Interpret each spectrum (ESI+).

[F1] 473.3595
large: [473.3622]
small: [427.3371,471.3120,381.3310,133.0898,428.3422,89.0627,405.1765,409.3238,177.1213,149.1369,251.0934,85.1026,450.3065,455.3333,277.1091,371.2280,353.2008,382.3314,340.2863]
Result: Tentative composition C30H49O4+. A better scan would help confirm this. Elutes at 427 s.

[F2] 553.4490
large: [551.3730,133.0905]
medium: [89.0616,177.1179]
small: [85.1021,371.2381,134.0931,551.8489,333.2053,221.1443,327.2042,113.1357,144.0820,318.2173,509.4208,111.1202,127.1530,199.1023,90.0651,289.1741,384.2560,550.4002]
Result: Tentative composition C28H61N2O8+. Another ion of the same compound would help confirm this. Elutes at 435 s.
Annotated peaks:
- 371.2381 C15H35N2O8+
- 327.2042 C14H31O8+
- 85.1021 C6H13+

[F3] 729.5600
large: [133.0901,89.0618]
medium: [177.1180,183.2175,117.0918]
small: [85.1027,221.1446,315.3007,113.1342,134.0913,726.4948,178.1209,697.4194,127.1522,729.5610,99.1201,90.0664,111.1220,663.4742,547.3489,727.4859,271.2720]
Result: Fragments with one fitting formula: 113.1342 C8H17+, 85.1027 C6H13+. Formula: undetermined. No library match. Elutes at 445 s.

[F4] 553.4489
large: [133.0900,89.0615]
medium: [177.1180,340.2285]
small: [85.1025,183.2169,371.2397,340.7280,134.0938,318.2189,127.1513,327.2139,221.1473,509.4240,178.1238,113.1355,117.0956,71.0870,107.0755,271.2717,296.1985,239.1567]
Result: Tentative composition C28H61N2O8+. Another ion of the same compound would help confirm this. Elutes at 447 s.
Annotated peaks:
- 371.2397 C15H35N2O8+
- 327.2139 C13H31N2O7+
- 271.2717 C16H35N2O+
- 85.1025 C6H13+
- 71.0870 C5H11+

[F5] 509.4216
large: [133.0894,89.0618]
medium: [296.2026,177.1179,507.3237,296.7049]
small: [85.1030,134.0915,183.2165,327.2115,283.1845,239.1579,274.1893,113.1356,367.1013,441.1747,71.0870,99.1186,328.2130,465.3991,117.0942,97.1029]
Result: Fragments with one fitting formula: 89.0618 C4H9O2+, 85.1030 C6H13+. Formula: undetermined. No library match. Elutes at 448 s.

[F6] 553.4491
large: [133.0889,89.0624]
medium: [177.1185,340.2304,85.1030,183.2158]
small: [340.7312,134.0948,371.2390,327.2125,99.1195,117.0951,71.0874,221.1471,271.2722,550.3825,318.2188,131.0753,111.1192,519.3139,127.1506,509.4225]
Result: Tentative composition C28H61N2O8+. Another ion of the same compound would help confirm this. Elutes at 449 s.

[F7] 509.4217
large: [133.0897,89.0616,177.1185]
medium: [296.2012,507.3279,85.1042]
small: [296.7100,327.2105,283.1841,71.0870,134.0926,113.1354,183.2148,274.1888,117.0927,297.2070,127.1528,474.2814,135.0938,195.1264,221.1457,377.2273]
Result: Fragments with one fitting formula: 89.0616 C4H9O2+, 71.0870 C5H11+. Formula: undetermined. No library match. Elutes at 450 s.

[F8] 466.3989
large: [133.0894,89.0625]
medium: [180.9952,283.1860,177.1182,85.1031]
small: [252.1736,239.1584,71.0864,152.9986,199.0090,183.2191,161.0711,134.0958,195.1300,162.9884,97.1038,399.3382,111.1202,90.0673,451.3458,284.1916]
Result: Fragments with one fitting formula: 85.1031 C6H13+, 71.0864 C5H11+. Formula: undetermined. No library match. Elutes at 450 s.

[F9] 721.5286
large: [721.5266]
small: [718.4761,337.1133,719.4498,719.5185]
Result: Tentative composition C40H74NaO9+. Another ion of the same compound would help confirm this. Elutes at 473 s.

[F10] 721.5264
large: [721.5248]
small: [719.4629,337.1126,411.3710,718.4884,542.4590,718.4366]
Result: Tentative composition C40H74NaO9+. Another ion of the same compound would help confirm this. Elutes at 478 s.

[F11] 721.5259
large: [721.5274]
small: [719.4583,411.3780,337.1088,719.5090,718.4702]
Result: Tentative composition C40H74NaO9+. Another ion of the same compound would help confirm this. Elutes at 480 s.

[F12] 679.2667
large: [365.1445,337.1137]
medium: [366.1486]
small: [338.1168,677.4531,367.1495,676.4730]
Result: Formula candidates: C33H43O15+ 0.08. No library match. Elutes at 491 s.

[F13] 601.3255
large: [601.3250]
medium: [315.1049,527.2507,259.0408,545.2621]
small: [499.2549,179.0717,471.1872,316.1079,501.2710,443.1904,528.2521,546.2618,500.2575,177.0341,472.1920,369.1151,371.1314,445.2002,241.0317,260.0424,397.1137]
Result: Mass differences fit C4H8 to 545.2621. Formula candidates: C30H49O12+ 0.18. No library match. Elutes at 492 s.

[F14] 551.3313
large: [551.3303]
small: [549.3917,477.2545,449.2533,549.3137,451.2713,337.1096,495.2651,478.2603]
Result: C33H44FN2O4+; most likely C33H43FN2O4 as [M+H]+. No structure assigned. A better scan would help confirm this. Elutes at 506 s.
Annotated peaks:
- 551.3303 C33H44FN2O4+ precursor
- 495.2651 C29H36FN2O4+ (loss of C4H8)
- 477.2545 C29H34FN2O3+ (loss of C4H10O)
- 449.2533 C29H34FO3+
Candidates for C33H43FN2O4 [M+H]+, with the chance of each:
- Cc1nc2c(cc(C3CCC(C)(C)CC3)n2C)c(-c2cc(F)c3c(c2C)CCCO3)c1C(OC(C)(C)C)C(=O)O, p=27%
- none of these, p=73%

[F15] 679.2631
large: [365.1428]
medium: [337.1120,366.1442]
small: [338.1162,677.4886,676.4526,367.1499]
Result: Formula candidates: C33H43O15+ 0.26. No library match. Elutes at 522 s.

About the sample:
Organism or sample type: Homo sapiens
Instrument: maXis
Preparation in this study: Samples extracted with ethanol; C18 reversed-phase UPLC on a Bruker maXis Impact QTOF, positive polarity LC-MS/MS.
Clinical group: healthy late preterm infant
Method: C18 RP-UPLC maXis Impact positive mode
Material: skin swab
